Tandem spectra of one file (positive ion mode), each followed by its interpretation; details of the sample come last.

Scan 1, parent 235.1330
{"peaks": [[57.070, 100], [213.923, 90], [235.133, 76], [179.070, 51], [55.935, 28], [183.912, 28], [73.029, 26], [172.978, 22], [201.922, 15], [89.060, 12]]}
Likely formula C14H18O3 ([M+H]+, ion C14H19O3+). Eluted at 4.5 min.

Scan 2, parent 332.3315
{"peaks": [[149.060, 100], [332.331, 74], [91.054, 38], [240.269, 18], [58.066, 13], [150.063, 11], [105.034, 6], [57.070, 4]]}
Composition C23H42N+; not identified further. Eluted at 5.2 min.

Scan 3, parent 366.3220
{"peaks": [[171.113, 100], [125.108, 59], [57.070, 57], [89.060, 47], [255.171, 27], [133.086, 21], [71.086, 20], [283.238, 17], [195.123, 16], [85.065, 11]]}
Best ion formula, uncertain: C19H44NO5+. Some main peaks are unassigned, so the spectrum may be mixed. Eluted at 5.5 min.

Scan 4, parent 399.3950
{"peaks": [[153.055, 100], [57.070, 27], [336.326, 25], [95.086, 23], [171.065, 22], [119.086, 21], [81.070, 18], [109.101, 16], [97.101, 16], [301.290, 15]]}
By mass alone: 171.065 C8H11O4+, 153.055 C8H9O3+, 119.086 C9H11+, 109.101 C8H13+, 97.101 C7H13+, 95.086 C7H11+, 81.070 C6H9+, 57.070 C4H9+. Eluted at 6.0 min.

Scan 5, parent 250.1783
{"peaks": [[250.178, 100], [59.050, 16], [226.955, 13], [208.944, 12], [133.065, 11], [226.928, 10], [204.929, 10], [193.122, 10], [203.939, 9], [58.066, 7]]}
Composition C13H25NNaO2+; not identified further. Another ion of the same compound would help confirm this. Eluted at 3.7 min.

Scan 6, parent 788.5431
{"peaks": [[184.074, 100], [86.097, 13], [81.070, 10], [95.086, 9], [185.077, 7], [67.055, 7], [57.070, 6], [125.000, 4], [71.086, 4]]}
Likely the lipid PS 36:2 (C42H78NO10P, [M+H]+). Eluted at 5.7 min.
Peak assignments: 57.070: C4H9+; 67.055: C5H7+; 71.086: C5H11+; 81.070: C6H9+; 86.097: C5H12N+; 95.086: C7H11+; 125.000: C2H6O4P+; 184.074: C5H15NO4P+

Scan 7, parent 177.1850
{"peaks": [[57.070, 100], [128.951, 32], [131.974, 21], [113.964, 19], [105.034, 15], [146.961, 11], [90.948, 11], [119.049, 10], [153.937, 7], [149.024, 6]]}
Best ion formula, uncertain: C10H25O2+. Some main peaks are unassigned, so the spectrum may be mixed. Eluted at 0.4 min.

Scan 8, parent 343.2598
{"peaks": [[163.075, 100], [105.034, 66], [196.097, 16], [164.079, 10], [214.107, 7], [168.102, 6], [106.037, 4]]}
Likely formula C18H31NO4 ([M+NH4]+, ion C18H35N2O4+). Eluted at 4.7 min.
Peak assignments: 105.034: C7H5O+; 163.075: C10H11O2+ (loss of C8H24N2O2); 168.102: C9H14NO2+ (loss of C9H21NO2); 214.107: C10H16NO4+ (loss of C8H19N)

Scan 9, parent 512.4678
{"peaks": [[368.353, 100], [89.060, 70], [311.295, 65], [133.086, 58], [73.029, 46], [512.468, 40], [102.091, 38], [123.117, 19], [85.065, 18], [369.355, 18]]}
Best ion formula, uncertain: C31H62NO4+. Eluted at 5.9 min.
Peak assignments: 73.029: C3H5O2+; 85.065: C5H9O+; 102.091: C5H12NO+; 123.117: C9H15+; 311.295: C20H39O2+; 368.353: C23H46NO2+ (loss of C8H16O2); 512.468: precursor

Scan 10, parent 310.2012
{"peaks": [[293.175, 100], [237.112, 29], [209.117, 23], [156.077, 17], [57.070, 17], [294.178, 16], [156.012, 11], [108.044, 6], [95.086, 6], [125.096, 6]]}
Likely formula C17H24O4 ([M+NH4]+, ion C17H28NO4+). Eluted at 4.4 min.
Peak assignments: 57.070: C4H9+; 95.086: C7H11+; 125.096: C8H13O+ (loss of C9H15NO3); 209.117: C12H17O3+ (loss of C5H11NO); 237.112: C13H17O4+ (loss of C4H11N); 293.175: C17H25O4+ (loss of NH3)

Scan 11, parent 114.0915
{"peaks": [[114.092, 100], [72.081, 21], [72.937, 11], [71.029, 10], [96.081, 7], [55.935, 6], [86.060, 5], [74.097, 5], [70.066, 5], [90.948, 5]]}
Likely formula C6H11NO ([M+H]+, ion C6H12NO+). Eluted at 4.2 min.
Ranked candidates for C6H11NO [M+H]+: 3-iminohexan-2-one, CCCC(=N)C(C)=O, p=0.08; 2-Acetylpyrrolidine, CC(=O)C1CCCN1, p=0.05; 5-iminohexan-2-one, CC(=N)CCC(C)=O, p=0.03; other, p=0.84
Peak assignments: 70.066: C4H8N+ (loss of C2H4O); 72.081: C4H10N+ (loss of C2H2O); 86.060: C4H8NO+ (loss of C2H4); 96.081: C6H10N+ (loss of H2O); 114.092: precursor

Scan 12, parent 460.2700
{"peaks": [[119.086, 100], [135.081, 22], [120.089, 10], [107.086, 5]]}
By mass alone: 135.081 C9H11O+, 119.086 C9H11+. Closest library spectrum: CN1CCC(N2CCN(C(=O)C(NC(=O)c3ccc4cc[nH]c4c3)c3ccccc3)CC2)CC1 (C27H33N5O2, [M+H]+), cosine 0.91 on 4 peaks; too weak to name it. Eluted at 3.8 min.

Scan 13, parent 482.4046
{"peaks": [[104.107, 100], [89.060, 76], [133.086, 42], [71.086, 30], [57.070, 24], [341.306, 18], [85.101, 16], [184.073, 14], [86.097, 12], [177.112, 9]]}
Best ion formula, uncertain: C25H56NO7+. Eluted at 5.1 min.
Peak assignments: 57.070: C4H9+; 71.086: C5H11+; 85.101: C6H13+

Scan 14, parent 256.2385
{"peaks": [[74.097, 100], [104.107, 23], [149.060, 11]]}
By mass alone: 104.107 C5H14NO+, 74.097 C4H12N+. Often a marker: 104.107 (choline); isomers are possible. Ranked ion formulas (unconfirmed): C14H30N3O+, score 0.31. Eluted at 2.1 min.

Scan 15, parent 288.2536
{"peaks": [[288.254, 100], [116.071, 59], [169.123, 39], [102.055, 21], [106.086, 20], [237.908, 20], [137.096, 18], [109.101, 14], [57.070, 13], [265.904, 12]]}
Best ion formula, uncertain: C16H34NO3+. Eluted at 4.2 min.
Ranked candidates for C16H33NO3 [M+H]+: 2-(dodecylamino)-3-hydroxybutanoic acid, CCCCCCCCCCCCNC(C(=O)O)C(C)O, p=0.28; other, p=0.72
Peak assignments: 57.070: C4H9+; 102.055: C4H8NO2+ (loss of C12H26O); 106.086: C4H12NO2+ (loss of C12H22O); 109.101: C8H13+ (loss of C8H21NO3); 116.071: C5H10NO2+ (loss of C11H24O); 137.096: C9H13O+ (loss of C7H21NO2); 288.254: precursor

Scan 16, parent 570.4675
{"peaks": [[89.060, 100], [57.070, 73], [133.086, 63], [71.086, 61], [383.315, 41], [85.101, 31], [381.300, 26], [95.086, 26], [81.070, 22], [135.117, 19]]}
By mass alone: 135.117 C10H15+, 133.086 C6H13O3+, 95.086 C7H11+, 89.060 C4H9O2+, 85.101 C6H13+, 81.070 C6H9+, 71.086 C5H11+. Often a marker: 133.086 (polyethylene glycol unit), 89.060 (polyethylene glycol unit); isomers are possible. Eluted at 5.7 min.

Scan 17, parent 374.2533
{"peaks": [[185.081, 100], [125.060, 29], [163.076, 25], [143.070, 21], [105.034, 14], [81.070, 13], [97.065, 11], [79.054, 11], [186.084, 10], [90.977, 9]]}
Likely formula C19H32O6 ([M+NH4]+, ion C19H36NO6+). Eluted at 5.2 min.
Peak assignments: 79.054: C6H7+; 81.070: C6H9+; 97.065: C6H9O+; 105.034: C7H5O+; 125.060: C7H9O2+; 143.070: C7H11O3+; 163.076: C10H11O2+; 185.081: C9H13O4+ (loss of C10H23NO2)

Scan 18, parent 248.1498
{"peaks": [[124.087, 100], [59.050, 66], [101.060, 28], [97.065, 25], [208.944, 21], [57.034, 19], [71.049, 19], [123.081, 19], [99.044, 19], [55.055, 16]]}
Likely formula C11H18O5 ([M+NH4]+, ion C11H22NO5+). Eluted at 3.5 min.
Peak assignments: 55.055: C4H7+ (loss of C7H15NO5); 57.034: C3H5O+ (loss of C8H17NO4); 59.050: C3H7O+ (loss of C8H15NO4); 71.049: C4H7O+ (loss of C7H15NO4); 97.065: C6H9O+ (loss of C5H13NO4); 99.044: C5H7O2+ (loss of C6H15NO3); 101.060: C5H9O2+ (loss of C6H13NO3); 123.081: C8H11O+ (loss of C3H11NO4)

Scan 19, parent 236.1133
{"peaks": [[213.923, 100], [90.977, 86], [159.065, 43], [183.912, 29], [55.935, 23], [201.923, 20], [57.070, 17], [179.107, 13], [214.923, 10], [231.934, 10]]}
Composition C9H18NO6+; not identified further. Some main peaks are unassigned, so the spectrum may be mixed. Eluted at 1.6 min.

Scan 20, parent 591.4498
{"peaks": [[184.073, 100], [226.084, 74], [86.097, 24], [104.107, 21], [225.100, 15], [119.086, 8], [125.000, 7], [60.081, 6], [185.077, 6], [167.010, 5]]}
Likely formula C31H63N2O6P ([M+H]+, ion C31H64N2O6P+). Eluted at 6.0 min.
Peak assignments: 60.081: C3H10N+; 86.097: C5H12N+; 104.107: C5H14NO+; 119.086: C9H11+; 125.000: C2H6O4P+; 167.010: C4H8O5P+; 184.073: C5H15NO4P+; 225.100: C7H18N2O4P+; 226.084: C7H17NO5P+

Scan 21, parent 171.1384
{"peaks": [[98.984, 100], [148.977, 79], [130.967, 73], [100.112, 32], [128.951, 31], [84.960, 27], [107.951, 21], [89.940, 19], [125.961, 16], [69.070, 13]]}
Best ion formula, uncertain: C10H19O2+. Another ion of the same compound would help confirm this. Some main peaks are unassigned, so the spectrum may be mixed. Eluted at 1.3 min.

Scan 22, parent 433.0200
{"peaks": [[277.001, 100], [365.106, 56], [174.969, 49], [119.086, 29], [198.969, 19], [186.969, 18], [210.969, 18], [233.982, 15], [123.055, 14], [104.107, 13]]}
By mass alone: 123.055 C6H7N2O+, 119.086 C9H11+, 104.107 C5H14NO+. Eluted at 0.4 min.

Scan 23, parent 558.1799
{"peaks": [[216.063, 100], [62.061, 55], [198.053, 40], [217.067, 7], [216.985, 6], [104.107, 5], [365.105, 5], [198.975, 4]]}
By mass alone: 104.107 C5H14NO+, 62.061 C2H8NO+. Eluted at 0.3 min.

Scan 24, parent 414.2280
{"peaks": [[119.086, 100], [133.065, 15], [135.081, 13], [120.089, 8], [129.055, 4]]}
Likely formula C24H28O5 ([M+NH4]+, ion C24H32NO5+). Eluted at 5.1 min.
Peak assignments: 119.086: C9H11+; 129.055: C6H9O3+; 133.065: C9H9O+; 135.081: C9H11O+

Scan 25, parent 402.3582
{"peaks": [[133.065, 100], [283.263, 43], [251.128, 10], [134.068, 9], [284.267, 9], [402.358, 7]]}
Best ion formula, uncertain: C23H48NO4+. Eluted at 5.2 min.
Ranked candidates: 2-(2-prop-2-enoxyethoxy)ethyl hexadecanoate, C=CCOCCOCCOC(=O)CCCCCCCCCCCCCCC as [M+NH4]+, p=0.17; 2-hexadecanoyloxyethyl-bis(2-hydroxyethyl)-methylazanium, CCCCCCCCCCCCCCCC(=O)OCC[N+](C)(CCO)CCO as [M]+, p=0.08; other, p=0.75
Peak assignments: 133.065: C9H9O+; 283.263: C18H35O2+ (loss of C5H13NO2); 402.358: precursor

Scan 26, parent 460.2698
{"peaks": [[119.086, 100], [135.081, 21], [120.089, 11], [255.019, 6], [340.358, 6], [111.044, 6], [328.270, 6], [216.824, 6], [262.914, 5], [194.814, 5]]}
By mass alone: 135.081 C9H11O+, 119.086 C9H11+, 111.044 C6H7O2+. Ranked ion formulas (unconfirmed): C26H38NO6+, score 0.27. Eluted at 2.9 min.

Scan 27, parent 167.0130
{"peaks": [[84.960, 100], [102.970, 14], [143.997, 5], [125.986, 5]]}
Likely inorganic or metal-containing ion. Eluted at 4.7 min.

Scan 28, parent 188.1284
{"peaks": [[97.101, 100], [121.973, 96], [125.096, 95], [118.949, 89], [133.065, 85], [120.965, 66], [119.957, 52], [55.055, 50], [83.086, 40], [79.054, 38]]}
Composition C9H18NO3+; not identified further. Some main peaks are unassigned, so the spectrum may be mixed. Eluted at 5.8 min.

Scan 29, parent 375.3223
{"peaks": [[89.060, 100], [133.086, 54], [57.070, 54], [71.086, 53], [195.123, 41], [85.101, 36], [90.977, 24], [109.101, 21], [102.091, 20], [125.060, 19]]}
Ranked ion formulas (unconfirmed): C20H43N2O4+, score 0.58. If C20H43N2O4+: assigned ions: 125.060 C7H9O2+, 109.101 C8H13+, 102.091 C5H12NO+, 85.101 C6H13+, 71.086 C5H11+, 57.070 C4H9+. Eluted at 5.8 min.

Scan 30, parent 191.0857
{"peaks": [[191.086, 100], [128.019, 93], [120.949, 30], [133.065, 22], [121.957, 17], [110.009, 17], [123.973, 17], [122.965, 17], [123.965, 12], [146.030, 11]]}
Unassigned. Eluted at 5.2 min.

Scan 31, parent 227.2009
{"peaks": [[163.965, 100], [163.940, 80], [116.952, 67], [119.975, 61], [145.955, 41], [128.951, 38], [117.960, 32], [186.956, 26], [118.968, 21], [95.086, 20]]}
Likely formula C14H26O2 ([M+H]+, ion C14H27O2+). Some main peaks are unassigned, so the spectrum may be mixed. Eluted at 4.5 min.

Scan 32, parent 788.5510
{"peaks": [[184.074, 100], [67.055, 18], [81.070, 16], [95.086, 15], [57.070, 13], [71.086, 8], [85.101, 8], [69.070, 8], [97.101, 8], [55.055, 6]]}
By mass alone: 97.101 C7H13+, 95.086 C7H11+, 85.101 C6H13+, 81.070 C6H9+, 71.086 C5H11+, 69.070 C5H9+, 67.055 C5H7+, 57.070 C4H9+. Eluted at 4.8 min.

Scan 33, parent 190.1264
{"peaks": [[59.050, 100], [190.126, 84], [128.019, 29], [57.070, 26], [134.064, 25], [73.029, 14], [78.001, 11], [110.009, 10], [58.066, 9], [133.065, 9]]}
Best ion formula, uncertain: C9H20NOS+. Eluted at 3.4 min.
Ranked candidates for C9H19NOS [M+H]+: dibutylcarbamothioic S-acid, CCCCN(CCCC)C(=O)S, p=0.15; other, p=0.85
Peak assignments: 57.070: C4H9+ (loss of C5H11NOS); 58.066: C3H8N+ (loss of C6H12OS); 59.050: C3H7O+ (loss of C6H13NS); 78.001: CH4NOS+ (loss of C8H16); 134.064: C5H12NOS+ (loss of C4H8); 190.126: precursor

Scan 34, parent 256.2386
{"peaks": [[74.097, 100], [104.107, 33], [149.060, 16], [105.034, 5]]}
By mass alone: 104.107 C5H14NO+, 74.097 C4H12N+. Often a marker: 104.107 (choline); isomers are possible. Ranked ion formulas (unconfirmed): C14H30N3O+, score 0.38. Eluted at 2.8 min.

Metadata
Organism: Mus musculus
Mass spectrometer: Q Exactive
Sample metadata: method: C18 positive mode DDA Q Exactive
Dataset: Maternal Infant Mouse Antibiotics
Tags: antibiotics, milk
